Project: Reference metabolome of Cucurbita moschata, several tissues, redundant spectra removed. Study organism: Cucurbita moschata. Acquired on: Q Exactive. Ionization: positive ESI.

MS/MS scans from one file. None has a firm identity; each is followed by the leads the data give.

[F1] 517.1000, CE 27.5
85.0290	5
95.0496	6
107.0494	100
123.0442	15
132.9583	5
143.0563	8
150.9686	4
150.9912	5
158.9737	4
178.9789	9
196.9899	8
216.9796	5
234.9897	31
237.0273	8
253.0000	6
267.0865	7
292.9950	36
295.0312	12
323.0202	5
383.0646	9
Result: Fragments with one fitting formula: 123.0442 C7H7O2+, 107.0494 C7H7O+, 95.0496 C6H7O+. No formula scored well. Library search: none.

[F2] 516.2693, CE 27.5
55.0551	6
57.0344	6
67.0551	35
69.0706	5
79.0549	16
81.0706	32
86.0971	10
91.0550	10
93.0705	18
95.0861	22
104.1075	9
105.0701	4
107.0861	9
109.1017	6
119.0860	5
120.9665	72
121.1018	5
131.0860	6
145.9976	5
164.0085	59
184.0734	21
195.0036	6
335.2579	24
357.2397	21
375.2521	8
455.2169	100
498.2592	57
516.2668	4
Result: Mass differences fit H2O to 498.2592. Main product ions: 455.2169 C21H37NaO7P+, 164.0085 C2H8NNaO4P+. Ion formula probably C23H44NNaO8P+. (p = 0.75)

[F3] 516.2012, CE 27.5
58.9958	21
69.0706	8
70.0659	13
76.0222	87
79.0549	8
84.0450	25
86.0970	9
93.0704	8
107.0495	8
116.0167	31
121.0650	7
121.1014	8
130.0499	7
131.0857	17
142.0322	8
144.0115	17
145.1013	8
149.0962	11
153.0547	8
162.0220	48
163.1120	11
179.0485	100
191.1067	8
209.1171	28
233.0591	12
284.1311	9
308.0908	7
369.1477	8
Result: Peaks explained: 179.0485 C5H11N2O3S+, 76.0222 C2H6NS+. Ion C22H34N3O9S+, likely [M+H]+ of C22H33N3O9S; structure open. (p = 0.85).
Chance of each structure for C22H33N3O9S [M+H]+: CCC=CCC1C(=O)CC(SCC(NC(=O)CCC(N)C(=O)O)C(=O)NCC(=O)O)C1CC(=O)O (in silico) 0.06; CCC=CC(SCC(NC(=O)CCC(N)C(=O)O)C(=O)NCC(=O)O)C1C(=O)CCC1CC(=O)O (in silico) 0.04; none of these 0.90
